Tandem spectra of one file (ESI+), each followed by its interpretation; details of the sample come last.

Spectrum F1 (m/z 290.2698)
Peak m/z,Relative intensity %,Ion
242.2480,100.0,C15H32NO+ loss of CH4O2
290.2695,30.8,C16H36NO3+ precursor
88.0753,24.2,C4H10NO+
243.2514,13.8,
272.2577,6.4,C16H34NO2+ loss of H2O
118.0871,4.4,C5H12NO2+ loss of C11H24O
74.0612,4.1,
288.2499,2.6,
-> Best ion formula, uncertain: C16H36NO3+. Estimated probability 0.50. RT = 5.4 min.
Possible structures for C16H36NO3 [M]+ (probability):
0.43 dodecyl-hydroxy-bis(2-hydroxyethyl)azanium, CCCCCCCCCCCC[N+](O)(CCO)CCO
0.57 none of these

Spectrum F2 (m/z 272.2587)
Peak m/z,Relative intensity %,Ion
254.2471,100.0,C16H32NO+ loss of H2O
272.2580,23.1,C16H34NO2+ precursor
255.2500,15.8,
100.0772,14.1,
86.0609,12.6,C4H8NO+ loss of C12H26O
88.0746,6.6,C4H10NO+ loss of C12H24O
118.0861,6.0,C5H12NO2+ loss of C11H22
70.0659,4.1,C4H8N+
102.0911,4.0,C5H12NO+ loss of C11H22O
256.2518,4.0,
-> Best ion formula, uncertain: C16H34NO2+. This scan alone may not settle the call. Estimated probability 0.88. RT = 5.4 min

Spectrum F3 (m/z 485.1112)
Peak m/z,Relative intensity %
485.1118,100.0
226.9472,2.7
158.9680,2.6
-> Composition C23H21F3N2NaO3S+; not identified further. Another ion of the same compound would help confirm this. RT = 7.7 min

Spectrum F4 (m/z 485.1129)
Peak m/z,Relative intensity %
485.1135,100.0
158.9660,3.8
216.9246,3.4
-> Best ion formula, uncertain: C23H21F3N2NaO3S+. Another ion of the same compound would help confirm this. Estimated probability 0.87. RT = 7.7 min

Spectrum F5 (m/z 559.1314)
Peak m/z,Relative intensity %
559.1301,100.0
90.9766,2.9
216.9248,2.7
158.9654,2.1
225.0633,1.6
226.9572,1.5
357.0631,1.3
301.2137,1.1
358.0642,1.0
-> Likely siloxane background ion. This scan alone may not settle the call. Estimated probability 0.93. RT = 8.3 min

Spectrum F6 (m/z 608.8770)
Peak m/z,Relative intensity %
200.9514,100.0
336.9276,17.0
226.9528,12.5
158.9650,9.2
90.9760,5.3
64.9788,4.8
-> Likely inorganic or metal-containing ion. Estimated probability 0.80. RT = 8.8 min

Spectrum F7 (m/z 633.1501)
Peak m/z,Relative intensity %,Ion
633.1500,100.0,C33H31Cl2N4O3S+ precursor
226.9523,10.9,
90.9789,4.5,
158.9639,3.9,
329.2440,2.8,
357.0707,1.8,
356.0681,1.6,C16H18Cl2N2O3+•
355.0712,1.5,C15H17Cl2N4O2+
362.8517,1.5,
371.0978,1.3,C20H20ClN2OS+
268.9947,1.2,C13H11Cl2S+
301.0668,1.1,
283.0483,1.1,
287.0139,1.1,
224.8831,0.9,
-> Best ion formula, uncertain: C33H31Cl2N4O3S+. This scan alone may not settle the call. Estimated probability 0.66. RT = 8.9 min.
Possible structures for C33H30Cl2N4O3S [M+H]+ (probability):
0.08 Cc1cc(C)c(C2C(C#N)=C(N)N(c3ccc(Cl)c([N+](=O)[O-])c3)C3=C2C(=O)CC(C)(C)C3)cc1CSc1ccc(Cl)cc1
0.04 Cc1cc(CSc2ccc(Cl)cc2)c(C)c(C2C(C#N)=C(N)N(c3cc([N+](=O)[O-])ccc3Cl)C3=C2C(=O)CC(C)(C)C3)c1
0.04 Cc1cc(C)c(C2C(C#N)=C(N)N(c3cc([N+](=O)[O-])ccc3Cl)C3=C2C(=O)CC(C)(C)C3)cc1CSc1ccc(Cl)cc1
0.03 Cc1cc(C)c(C2C(C#N)=C(N)N(c3ccc(Cl)cc3[N+](=O)[O-])C3=C2C(=O)CC(C)(C)C3)cc1CSc1ccc(Cl)cc1
0.03 Cc1cc(CSc2ccc(Cl)cc2)c(C)c(C2C(C#N)=C(N)N(c3ccc(Cl)c([N+](=O)[O-])c3)C3=C2C(=O)CC(C)(C)C3)c1
0.78 none of these

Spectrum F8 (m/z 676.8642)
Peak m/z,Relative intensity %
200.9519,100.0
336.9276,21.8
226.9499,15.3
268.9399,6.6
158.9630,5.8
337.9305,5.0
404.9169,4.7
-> Likely inorganic or metal-containing ion. Estimated probability 0.80. RT = 9.0 min

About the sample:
Acquired on: impact
Run type: blank
Method: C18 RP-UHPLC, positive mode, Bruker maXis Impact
Project: SEED Sediment Samples Dec 2018
MassIVE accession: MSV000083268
